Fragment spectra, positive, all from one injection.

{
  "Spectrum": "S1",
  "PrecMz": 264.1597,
  "ions": [[99.079,56],[103.050,50],[112.054,29],[116.071,23],[119.065,25],[120.081,999,"C8H10N+"],[121.080,37],[122.080,20],[131.050,25],[148.048,22],[149.064,41],[157.046,25],[166.086,599,"C9H12NO2+"],[167.091,113],[183.048,29],[207.136,29],[209.067,29],[228.099,25],[253.107,25],[262.130,31]]
}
Tentatively Phe-C6:0, CCCCCC(=O)NC(Cc1ccccc1)C(=O)O or a related isomer (C15H21NO3, [M+H]+). Class: Carboxylic acids and derivatives. This scan alone may not settle the call. It comes off at 3.3 min.
Candidates for C15H21NO3 [M+H]+, with the chance of each: Phe-C6:0, CCCCCC(=O)NC(Cc1ccccc1)C(=O)O, p=0.38; 2-(4-methylpentanoylamino)-3-phenylpropanoic acid, CC(C)CCC(=O)NC(Cc1ccccc1)C(=O)O, p=0.19; other, p=0.43

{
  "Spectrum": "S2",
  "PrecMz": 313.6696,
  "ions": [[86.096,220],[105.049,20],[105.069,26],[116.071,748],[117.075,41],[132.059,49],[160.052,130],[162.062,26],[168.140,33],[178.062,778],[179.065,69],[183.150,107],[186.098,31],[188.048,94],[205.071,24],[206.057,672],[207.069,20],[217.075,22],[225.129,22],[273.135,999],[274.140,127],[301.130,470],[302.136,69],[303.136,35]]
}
Small ions: 86.096 C5H12N+. Possible markers: 86.096 (leucine or isoleucine immonium). It comes off at 3.1 min.

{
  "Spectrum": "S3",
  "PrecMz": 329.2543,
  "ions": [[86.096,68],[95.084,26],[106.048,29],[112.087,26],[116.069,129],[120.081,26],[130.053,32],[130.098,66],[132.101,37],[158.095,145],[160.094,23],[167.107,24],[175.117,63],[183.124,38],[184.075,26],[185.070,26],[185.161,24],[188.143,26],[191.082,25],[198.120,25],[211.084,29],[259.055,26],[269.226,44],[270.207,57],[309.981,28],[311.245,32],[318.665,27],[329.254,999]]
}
Best ion formula, uncertain: C16H33N4O3+. It comes off at 3.1 min.

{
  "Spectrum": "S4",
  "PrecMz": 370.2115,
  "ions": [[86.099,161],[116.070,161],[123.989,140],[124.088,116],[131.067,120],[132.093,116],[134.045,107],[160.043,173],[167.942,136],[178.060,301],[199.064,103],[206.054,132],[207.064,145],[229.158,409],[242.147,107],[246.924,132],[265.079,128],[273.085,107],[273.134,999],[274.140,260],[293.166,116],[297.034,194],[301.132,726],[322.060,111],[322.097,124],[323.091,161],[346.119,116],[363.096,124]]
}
Small ions: 116.070 C5H10NO2+. It comes off at 3.4 min.

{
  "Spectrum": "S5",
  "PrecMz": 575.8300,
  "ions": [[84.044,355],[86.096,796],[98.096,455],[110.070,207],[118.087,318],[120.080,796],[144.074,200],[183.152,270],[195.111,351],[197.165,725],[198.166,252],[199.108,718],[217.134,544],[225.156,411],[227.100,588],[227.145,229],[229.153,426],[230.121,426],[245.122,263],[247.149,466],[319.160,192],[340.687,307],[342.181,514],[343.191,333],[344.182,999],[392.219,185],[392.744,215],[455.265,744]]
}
Small ions: 120.080 C8H10N+, 98.096 C6H12N+, 86.096 C5H12N+, 84.044 C4H6NO+. Possible markers: 120.080 (phenylalanine immonium), 86.096 (leucine or isoleucine immonium), 84.044 (glutamate or glutamine fragment). It comes off at 3.1 min.

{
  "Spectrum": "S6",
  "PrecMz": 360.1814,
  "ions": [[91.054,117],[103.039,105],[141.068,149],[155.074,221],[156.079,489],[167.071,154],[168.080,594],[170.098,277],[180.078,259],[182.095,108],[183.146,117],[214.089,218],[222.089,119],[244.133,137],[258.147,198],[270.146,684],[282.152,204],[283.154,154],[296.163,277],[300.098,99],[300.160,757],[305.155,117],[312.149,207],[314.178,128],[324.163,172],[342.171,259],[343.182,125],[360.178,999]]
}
Precursor loses H2O to 342.171, C2H4O2 to 300.160. Small ions: 167.071 C9H11O3+, 103.039 C4H7O3+, 91.054 C7H7+. Possible markers: 91.054 (benzyl or tropylium). It comes off at 3.2 min.

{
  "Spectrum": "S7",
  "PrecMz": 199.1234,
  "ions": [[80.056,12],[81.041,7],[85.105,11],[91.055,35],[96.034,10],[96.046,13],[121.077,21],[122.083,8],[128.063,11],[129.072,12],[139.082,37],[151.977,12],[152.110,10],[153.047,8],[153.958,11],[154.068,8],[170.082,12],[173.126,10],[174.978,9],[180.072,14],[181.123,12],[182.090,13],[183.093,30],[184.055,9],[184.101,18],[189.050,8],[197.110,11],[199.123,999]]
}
Best ion formula, uncertain: C13H15N2+. It comes off at 3.3 min.

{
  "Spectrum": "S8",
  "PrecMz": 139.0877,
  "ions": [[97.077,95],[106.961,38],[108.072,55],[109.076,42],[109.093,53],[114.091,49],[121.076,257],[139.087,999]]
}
Precursor loses H2O to 121.076, CH2O to 109.076, C2H2O to 97.077. Small ions: 121.076 C7H9N2+, 109.076 C6H9N2+. It comes off at 3.5 min.

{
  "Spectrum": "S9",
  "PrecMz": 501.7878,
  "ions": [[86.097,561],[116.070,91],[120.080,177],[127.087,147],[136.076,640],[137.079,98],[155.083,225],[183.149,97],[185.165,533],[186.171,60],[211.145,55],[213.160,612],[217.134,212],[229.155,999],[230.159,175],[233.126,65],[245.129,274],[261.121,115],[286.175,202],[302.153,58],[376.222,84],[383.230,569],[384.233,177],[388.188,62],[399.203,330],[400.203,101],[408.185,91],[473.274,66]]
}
Small ions: 136.076 C8H10NO+, 127.087 C6H11N2O+, 120.080 C8H10N+, 116.070 C5H10NO2+, 86.097 C5H12N+. Possible markers: 136.076 (tyrosine immonium), 120.080 (phenylalanine immonium), 86.097 (leucine or isoleucine immonium). It comes off at 2.9 min.

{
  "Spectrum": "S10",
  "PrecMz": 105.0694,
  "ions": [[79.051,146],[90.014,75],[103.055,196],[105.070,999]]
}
Ion formula C8H9+; adduct and structure open. This scan alone may not settle the call. It comes off at 3.3 min.

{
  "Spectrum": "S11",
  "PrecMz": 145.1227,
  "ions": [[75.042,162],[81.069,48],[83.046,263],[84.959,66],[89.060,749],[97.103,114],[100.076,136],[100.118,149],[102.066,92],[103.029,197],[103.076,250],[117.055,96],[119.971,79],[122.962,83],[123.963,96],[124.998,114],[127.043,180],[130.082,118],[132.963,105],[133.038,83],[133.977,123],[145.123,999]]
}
Likely formula C8H16O2 ([M+H]+, ion C8H17O2+). It comes off at 3.6 min.

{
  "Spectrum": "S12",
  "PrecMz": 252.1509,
  "ions": [[86.100,52],[109.067,64],[123.092,504,"C7H11N2+"],[124.088,50,"C6H10N3+"],[130.065,999,"C9H8N+"],[131.071,150],[132.007,33],[133.967,55],[135.092,93,"C8H11N2+"],[138.059,38],[139.039,40],[146.060,52],[157.132,33],[181.101,52,"C14H13+"],[183.090,33],[189.072,50],[205.099,43],[211.012,43],[211.105,65],[218.083,41],[220.021,36],[229.034,70],[235.086,31],[252.149,917,"C16H18N3+ precursor"]]
}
Likely formula C16H17N3 ([M+H]+, ion C16H18N3+). This scan alone may not settle the call. It comes off at 3.4 min.

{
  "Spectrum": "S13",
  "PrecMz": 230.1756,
  "ions": [[85.065,64,"C5H9O+"],[86.074,59],[86.096,999,"C5H12N+"],[99.079,279],[105.061,56],[116.055,44],[132.102,680,"C6H14NO2+"],[133.108,95],[134.093,44],[135.115,61],[142.075,59],[181.095,73],[182.013,76],[182.095,39],[184.078,51],[184.166,115],[187.031,49],[192.073,51],[195.135,64],[206.025,78],[206.892,47],[211.129,39],[212.114,78],[218.086,66],[230.179,142]]
}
Likely formula C12H23NO3 ([M+H]+, ion C12H24NO3+). Class: Carboxylic acids and derivatives. This scan alone may not settle the call. It comes off at 3.2 min.

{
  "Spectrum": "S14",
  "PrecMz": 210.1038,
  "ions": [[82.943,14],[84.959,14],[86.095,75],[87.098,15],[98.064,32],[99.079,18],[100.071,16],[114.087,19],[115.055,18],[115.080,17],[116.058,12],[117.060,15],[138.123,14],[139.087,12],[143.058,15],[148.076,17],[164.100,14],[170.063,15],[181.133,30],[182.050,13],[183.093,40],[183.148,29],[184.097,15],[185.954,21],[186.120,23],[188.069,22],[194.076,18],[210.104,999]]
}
Best ion formula, uncertain: C13H12N3+. This scan alone may not settle the call. It comes off at 3.2 min.

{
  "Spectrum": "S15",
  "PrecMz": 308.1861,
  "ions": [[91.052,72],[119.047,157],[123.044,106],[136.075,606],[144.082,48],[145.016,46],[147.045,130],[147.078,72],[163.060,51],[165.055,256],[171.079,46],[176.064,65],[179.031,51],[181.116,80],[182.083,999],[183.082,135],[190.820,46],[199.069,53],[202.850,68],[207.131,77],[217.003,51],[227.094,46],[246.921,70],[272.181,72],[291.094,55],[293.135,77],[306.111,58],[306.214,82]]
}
Ion formula C17H26NO4+; adduct and structure open. This scan alone may not settle the call. It comes off at 3.3 min.

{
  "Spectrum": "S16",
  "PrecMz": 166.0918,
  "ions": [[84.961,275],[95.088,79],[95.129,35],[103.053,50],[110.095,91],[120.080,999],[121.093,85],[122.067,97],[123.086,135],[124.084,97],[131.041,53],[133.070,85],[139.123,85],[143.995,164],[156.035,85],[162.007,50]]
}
Precursor loses HNCO to 123.086. It comes off at 3.3 min.

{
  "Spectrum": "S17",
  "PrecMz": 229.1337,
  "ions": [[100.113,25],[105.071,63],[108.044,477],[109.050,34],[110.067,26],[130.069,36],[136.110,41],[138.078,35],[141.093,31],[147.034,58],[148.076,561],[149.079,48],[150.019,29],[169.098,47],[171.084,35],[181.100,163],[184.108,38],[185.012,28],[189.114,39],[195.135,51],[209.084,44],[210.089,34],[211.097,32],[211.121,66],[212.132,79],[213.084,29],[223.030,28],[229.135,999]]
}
Tentative formulas, best first: C14H17N2O+, score 0.73. Top candidate: [M+H]+ of C14H16N2O. If C14H17N2O+: peaks explained: 148.076 C9H10NO+, 108.044 C6H6NO+, 105.071 C8H9+. It comes off at 3.1 min.

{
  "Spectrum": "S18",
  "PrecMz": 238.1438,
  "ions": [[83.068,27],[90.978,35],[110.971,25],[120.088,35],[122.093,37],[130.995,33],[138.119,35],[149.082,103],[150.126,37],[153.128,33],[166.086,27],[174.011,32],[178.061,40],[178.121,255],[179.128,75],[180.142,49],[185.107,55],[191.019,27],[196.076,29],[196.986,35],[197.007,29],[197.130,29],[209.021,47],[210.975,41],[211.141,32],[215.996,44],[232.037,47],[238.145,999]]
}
Ion formula C13H20NO3+; adduct and structure open. This scan alone may not settle the call. It comes off at 3.4 min.

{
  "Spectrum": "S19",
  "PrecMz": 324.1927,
  "ions": [[97.074,8],[109.076,27,"C6H9N2+"],[110.096,9],[120.080,8],[121.075,38],[122.085,18],[123.092,11],[137.071,79,"C7H9N2O+"],[138.077,55],[149.071,16,"C8H9N2O+"],[150.079,92,"C8H10N2O+•"],[151.087,55,"C8H11N2O+"],[151.123,119,"C9H15N2+"],[152.088,10],[152.130,8],[164.092,15,"C6H14NO4+"],[167.120,17],[178.076,59],[179.085,14,"C14H11+"],[179.119,334],[180.122,30],[207.113,218,"C11H15N2O2+"],[208.122,25],[229.158,12],[250.197,9],[278.193,11],[295.152,13],[324.192,999,"C16H26N3O4+ precursor"]]
}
Likely formula C16H25N3O4 ([M+H]+, ion C16H26N3O4+). Class: Carboxylic acids and derivatives. It comes off at 3.0 min.

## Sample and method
Organism: Escherichia coli
Mass spectrometer: maXis 4G
Preparation in this study: Direct injection of untreated culture supernatant (no SPE) on a maXis 4G QTOF mass spectrometer.
Sample: method: direct injection, maXis 4G; setting: American Gut bloom isolates; extract: untreated, no SPE; material: culture supernatant
Title: AMG Bloom Attack untreated supernatant
